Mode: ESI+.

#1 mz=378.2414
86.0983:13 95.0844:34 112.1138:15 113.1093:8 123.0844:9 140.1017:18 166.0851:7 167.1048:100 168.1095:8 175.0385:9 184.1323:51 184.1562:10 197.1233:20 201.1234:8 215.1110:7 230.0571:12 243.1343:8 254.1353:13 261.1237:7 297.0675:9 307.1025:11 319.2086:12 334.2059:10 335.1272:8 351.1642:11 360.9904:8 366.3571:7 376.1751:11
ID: By mass alone: 113.1093 C6H13N2+, 112.1138 C7H14N+, 86.0983 C5H12N+. No formula scored well. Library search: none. RT 143 s.

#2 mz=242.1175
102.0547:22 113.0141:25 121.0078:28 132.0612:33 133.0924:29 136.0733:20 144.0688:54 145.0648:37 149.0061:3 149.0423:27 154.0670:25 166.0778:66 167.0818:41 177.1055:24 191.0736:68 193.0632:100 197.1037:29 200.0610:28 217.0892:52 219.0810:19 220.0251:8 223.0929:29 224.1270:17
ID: Candidate ion formulas, none certain: C15H16NO2+, score 0.55. If C15H16NO2+: assigned ions: 193.0632 C14H9O+, 154.0670 C11H8N+, 145.0648 C10H9O+, 102.0547 C4H8NO2+. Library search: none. RT 161 s.

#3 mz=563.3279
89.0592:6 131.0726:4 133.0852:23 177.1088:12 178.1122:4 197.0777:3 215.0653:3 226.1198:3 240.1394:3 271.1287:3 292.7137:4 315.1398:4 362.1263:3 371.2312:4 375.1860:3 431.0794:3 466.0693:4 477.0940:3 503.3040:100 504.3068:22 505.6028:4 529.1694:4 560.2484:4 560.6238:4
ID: Mass differences fit C2H4O2 to 503.3040. By mass alone: 89.0592 C4H9O2+. No formula scored well. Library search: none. RT 167 s.

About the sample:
Species: Homo sapiens
Mass spectrometer: maXis
Preparation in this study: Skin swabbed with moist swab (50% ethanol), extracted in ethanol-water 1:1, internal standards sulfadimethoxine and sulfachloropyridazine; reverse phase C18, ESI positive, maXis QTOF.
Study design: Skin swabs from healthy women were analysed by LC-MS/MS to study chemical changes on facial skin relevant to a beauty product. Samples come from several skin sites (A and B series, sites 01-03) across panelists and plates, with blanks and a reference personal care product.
Clinical group: healthy
Method: C18 reverse phase, ESI positive, maXis
Material: facial skin swab
Extract: ethanol-water 1:1
Data set: Shiseido skin samples
